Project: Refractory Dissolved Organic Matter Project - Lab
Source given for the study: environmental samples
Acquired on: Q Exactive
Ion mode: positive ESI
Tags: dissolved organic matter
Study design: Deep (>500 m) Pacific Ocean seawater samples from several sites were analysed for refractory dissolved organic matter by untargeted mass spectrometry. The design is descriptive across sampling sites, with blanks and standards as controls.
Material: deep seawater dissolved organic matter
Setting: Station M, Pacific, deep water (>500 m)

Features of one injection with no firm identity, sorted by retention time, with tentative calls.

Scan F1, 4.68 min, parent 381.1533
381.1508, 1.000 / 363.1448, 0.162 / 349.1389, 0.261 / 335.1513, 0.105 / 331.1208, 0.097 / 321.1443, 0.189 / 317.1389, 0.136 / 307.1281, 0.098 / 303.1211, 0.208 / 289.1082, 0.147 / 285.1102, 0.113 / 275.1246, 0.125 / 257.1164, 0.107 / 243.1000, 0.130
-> Tentative composition C19H25O8+. A better scan would help confirm this.

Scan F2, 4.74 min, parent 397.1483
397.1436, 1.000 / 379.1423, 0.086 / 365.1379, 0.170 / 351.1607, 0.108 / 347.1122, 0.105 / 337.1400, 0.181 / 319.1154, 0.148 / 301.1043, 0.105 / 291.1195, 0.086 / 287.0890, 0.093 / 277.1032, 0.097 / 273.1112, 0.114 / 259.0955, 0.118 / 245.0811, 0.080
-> No confident formula. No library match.

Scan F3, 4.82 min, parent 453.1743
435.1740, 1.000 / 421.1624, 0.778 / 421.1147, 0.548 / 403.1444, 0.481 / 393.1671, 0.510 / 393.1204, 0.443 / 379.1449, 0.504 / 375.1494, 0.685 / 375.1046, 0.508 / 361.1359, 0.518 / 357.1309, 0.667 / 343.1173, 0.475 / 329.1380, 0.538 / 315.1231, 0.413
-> Tentative composition C22H29O10+.
